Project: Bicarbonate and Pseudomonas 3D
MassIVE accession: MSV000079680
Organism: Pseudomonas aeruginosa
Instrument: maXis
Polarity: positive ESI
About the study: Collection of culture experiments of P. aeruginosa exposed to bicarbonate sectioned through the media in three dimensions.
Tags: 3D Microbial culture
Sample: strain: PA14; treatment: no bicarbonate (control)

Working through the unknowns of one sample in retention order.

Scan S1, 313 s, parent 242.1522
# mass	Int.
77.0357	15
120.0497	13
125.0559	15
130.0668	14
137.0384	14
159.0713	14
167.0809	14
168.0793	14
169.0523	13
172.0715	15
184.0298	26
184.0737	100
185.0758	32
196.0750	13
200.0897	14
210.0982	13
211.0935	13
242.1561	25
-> Not annotated.

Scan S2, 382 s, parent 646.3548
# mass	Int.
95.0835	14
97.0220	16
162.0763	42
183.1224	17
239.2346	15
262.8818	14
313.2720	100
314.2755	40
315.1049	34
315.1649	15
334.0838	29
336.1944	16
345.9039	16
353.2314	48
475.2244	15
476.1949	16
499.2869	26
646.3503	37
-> Ion formula probably C30H54NaO13+. The selected precursor is its M+1 isotope peak.

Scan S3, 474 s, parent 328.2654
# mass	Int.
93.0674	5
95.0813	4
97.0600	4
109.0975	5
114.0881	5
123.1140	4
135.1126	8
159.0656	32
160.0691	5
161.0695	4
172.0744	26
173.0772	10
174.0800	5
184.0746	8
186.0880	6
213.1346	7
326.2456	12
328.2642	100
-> Ion formula probably C22H34NO+. This scan alone may not settle the call.

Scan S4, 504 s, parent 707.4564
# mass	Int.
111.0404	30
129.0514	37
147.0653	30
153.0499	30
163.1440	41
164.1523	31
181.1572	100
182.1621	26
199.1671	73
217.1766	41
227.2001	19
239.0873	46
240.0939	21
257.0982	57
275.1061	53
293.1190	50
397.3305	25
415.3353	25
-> Ion formula probably C36H67O13+. Some main peaks are unassigned, so the spectrum may be mixed.

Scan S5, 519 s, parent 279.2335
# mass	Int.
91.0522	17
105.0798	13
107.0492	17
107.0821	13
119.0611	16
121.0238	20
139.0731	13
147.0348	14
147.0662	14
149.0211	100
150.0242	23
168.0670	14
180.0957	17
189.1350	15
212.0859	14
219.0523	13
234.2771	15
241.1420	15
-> Unassigned.

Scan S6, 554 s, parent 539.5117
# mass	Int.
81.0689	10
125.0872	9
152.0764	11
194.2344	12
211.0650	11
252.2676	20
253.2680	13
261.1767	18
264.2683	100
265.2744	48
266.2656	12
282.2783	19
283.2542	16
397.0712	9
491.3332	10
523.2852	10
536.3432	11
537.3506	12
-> Probably Cer 33:2;O2, C33H63NO3, as [M+NH4]+.
Peaks: 81.0689 C6H9+ | 252.2676 C17H34N+ | 264.2683 C18H34N+ | 282.2783 C18H36NO+

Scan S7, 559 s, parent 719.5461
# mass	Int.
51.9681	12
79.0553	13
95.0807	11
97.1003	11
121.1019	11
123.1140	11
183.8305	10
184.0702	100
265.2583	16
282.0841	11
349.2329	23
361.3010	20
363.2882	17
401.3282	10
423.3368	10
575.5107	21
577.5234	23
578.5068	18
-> By mass alone: 121.1019 C9H13+, 97.1003 C7H13+, 79.0553 C6H7+.

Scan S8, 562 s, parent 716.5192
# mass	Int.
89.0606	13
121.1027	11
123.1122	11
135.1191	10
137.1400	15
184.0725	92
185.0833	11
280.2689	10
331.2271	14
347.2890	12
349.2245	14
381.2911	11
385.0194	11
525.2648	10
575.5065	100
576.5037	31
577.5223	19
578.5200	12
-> Ion formula probably C39H75NO8P+. Likely class: Glycerophospholipids.
Peaks: 184.0725 C5H15NO4P+ | 185.0833 C12H11NO+• | 331.2271 C21H31O3+ | 349.2245 C20H31NO4+• | 575.5065 C37H67O4+ (loss of C2H8NO4P) | 577.5223 C37H69O4+ (loss of C2H6NO4P)

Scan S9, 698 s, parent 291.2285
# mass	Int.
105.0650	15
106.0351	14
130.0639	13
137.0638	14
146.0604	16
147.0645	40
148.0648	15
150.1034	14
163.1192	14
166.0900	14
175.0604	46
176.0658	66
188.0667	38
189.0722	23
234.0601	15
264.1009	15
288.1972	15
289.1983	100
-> By mass alone: 105.0650 C3H9N2O2+.

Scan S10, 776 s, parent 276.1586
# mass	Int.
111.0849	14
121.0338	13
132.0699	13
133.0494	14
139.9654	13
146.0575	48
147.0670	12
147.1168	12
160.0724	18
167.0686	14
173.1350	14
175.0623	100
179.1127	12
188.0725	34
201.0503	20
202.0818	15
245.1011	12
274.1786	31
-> C16H22NO3+; most likely C16H21NO3 as [M+H]+. No structure assigned. Some main peaks are unassigned, so the spectrum may be mixed.

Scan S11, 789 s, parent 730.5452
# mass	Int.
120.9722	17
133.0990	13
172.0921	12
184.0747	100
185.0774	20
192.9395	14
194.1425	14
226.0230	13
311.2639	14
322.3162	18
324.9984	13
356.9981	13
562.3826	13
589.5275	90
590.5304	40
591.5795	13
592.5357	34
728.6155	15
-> Neutral losses: C2H8NO4P to 589.5275.
